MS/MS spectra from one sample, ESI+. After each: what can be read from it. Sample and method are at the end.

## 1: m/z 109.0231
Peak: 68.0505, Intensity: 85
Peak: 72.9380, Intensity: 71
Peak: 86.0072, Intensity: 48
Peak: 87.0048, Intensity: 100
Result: Likely inorganic or metal-containing ion. A better scan would help confirm this. Eluted at 727 s.

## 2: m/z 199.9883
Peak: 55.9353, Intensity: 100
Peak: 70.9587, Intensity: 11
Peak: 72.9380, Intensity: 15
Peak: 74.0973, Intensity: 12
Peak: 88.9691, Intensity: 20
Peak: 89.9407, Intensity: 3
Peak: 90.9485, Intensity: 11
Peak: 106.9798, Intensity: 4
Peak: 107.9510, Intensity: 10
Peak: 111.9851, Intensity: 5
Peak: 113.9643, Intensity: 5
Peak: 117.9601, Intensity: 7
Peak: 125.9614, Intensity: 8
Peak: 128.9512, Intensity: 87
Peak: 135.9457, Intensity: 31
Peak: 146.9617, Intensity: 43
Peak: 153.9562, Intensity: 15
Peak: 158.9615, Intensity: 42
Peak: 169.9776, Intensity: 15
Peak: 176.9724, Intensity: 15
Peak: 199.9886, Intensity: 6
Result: Likely inorganic or metal-containing ion. Eluted at 728 s.

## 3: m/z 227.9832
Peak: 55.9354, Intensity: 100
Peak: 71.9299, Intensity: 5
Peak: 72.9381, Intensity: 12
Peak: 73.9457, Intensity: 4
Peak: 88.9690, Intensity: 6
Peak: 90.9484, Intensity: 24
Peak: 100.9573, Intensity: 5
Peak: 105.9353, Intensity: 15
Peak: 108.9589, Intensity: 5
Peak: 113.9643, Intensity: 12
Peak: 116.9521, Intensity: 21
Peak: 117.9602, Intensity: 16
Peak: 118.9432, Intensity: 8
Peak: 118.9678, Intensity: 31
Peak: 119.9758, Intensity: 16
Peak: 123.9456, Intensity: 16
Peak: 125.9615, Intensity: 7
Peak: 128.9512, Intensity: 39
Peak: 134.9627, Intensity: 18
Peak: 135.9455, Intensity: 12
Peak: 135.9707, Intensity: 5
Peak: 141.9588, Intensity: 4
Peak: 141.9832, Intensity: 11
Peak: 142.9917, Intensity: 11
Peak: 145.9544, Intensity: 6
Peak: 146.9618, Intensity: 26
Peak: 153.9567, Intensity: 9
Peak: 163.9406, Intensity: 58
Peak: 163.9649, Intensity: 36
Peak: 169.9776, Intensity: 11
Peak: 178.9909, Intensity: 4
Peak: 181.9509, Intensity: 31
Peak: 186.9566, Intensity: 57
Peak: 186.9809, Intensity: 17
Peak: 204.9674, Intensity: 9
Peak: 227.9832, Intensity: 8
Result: Likely inorganic or metal-containing ion. Eluted at 727 s.

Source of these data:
Instrument: Q Exactive
Method: C18 positive, Q Exactive Plus
Run type: blank
Title: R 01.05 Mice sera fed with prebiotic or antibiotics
Keywords: C57Bl/6, Mice, plasma
Accession: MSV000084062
